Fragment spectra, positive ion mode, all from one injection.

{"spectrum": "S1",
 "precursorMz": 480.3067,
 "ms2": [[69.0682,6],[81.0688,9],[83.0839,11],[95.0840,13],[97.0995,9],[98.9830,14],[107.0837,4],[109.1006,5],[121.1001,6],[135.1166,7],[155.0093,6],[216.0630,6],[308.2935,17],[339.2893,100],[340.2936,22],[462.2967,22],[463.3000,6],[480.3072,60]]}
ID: Composition C23H47NO7P+; not identified further. RT = 11.9 min

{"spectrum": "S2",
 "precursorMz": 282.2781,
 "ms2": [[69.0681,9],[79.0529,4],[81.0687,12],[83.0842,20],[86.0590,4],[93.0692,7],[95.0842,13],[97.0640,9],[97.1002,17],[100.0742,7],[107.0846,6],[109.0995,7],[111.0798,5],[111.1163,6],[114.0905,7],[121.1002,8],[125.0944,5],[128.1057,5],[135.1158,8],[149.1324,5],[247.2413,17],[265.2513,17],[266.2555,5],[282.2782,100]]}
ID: C18H36NO+; most likely C18H35NO as [M+H]+. No structure assigned. RT = 14.8 min.
Assigned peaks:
- 282.2782 C18H36NO+ (precursor)
- 265.2513 C18H33O+ (NH3 lost)
- 135.1158 C10H15+
- 128.1057 C7H14NO+
- 125.0944 C8H13O+
- 121.1002 C9H13+
- 114.0905 C6H12NO+
- 111.1163 C8H15+
- 111.0798 C7H11O+
- 109.0995 C8H13+
- 107.0846 C8H11+
- 100.0742 C5H10NO+
- 97.1002 C7H13+
- 97.0640 C6H9O+
- 95.0842 C7H11+
- 93.0692 C7H9+
- 86.0590 C4H8NO+
- 83.0842 C6H11+
- 81.0687 C6H9+
- 79.0529 C6H7+

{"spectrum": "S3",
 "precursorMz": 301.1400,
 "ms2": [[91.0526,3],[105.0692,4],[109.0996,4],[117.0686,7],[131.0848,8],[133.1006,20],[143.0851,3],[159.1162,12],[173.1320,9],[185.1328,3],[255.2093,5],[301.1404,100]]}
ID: C16H22NaO4+; most likely C16H22O4 as [M+Na]+. No structure assigned. RT = 12.9 min.
Assigned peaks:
- 301.1404 C16H22NaO4+ (precursor)
- 173.1320 C13H17+
- 159.1162 C12H15+
- 143.0851 C11H11+
- 133.1006 C10H13+
- 131.0848 C10H11+
- 117.0686 C9H9+
- 109.0996 C8H13+
- 105.0692 C8H9+
- 91.0526 C7H7+

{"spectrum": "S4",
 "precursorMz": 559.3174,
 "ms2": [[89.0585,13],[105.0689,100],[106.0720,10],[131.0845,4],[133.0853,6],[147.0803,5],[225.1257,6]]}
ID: Small ions: 133.0853 C6H13O3+, 105.0689 C8H9+, 89.0585 C4H9O2+. Formula: undetermined. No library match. RT = 12.2 min

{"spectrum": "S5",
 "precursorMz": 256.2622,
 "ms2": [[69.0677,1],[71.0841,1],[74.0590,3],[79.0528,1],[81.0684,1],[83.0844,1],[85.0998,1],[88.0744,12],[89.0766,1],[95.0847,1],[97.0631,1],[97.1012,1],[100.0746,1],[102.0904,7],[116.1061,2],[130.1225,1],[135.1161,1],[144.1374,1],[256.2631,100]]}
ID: Small ions: 116.1061 C6H14NO+, 102.0904 C5H12NO+, 83.0844 C6H11+, 74.0590 C3H8NO+. Formula: undetermined. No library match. RT = 14.5 min

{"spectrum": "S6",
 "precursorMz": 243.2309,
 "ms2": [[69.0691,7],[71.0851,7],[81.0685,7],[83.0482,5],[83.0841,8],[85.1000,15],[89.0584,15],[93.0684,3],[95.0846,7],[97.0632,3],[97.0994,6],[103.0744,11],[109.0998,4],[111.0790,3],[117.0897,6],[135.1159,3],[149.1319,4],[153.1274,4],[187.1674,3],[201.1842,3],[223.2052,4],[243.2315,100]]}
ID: Tentatively the lipid FA 15:0 (C15H30O2, [M+H]+). RT = 14.8 min.
Assigned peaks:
- 243.2315 C15H31O2+ (precursor)
- 201.1842 C12H25O2+ (C3H6 lost)
- 187.1674 C11H23O2+ (C4H8 lost)
- 117.0897 C6H13O2+
- 111.0790 C7H11O+
- 109.0998 C8H13+
- 103.0744 C5H11O2+
- 97.0632 C6H9O+
- 95.0846 C7H11+
- 93.0684 C7H9+
- 85.1000 C6H13+
- 83.0841 C6H11+
- 83.0482 C5H7O+
- 81.0685 C6H9+
- 71.0851 C5H11+
- 69.0691 C5H9+

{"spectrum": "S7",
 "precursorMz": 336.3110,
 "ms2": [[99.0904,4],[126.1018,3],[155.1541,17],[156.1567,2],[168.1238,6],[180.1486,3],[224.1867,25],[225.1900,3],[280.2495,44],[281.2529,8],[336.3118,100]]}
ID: Small ions: 126.1018 C6H12N3+, 99.0904 C5H11N2+. Formula: undetermined. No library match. RT = 13.4 min

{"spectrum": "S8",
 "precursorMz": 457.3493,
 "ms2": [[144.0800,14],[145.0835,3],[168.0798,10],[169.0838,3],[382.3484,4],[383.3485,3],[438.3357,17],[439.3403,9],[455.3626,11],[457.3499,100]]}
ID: Mass differences fit C2H2O3 to 383.3485. Small ions: 144.0800 C10H10N+. Formula: undetermined. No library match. RT = 14.6 min

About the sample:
Organism or sample type: Burkholderia cenocepacia
Mass spectrometer: impact II
Method: positive mode, impact II
Strain: J2315
Medium: synthetic CF sputum medium (SCFM2)
Dataset: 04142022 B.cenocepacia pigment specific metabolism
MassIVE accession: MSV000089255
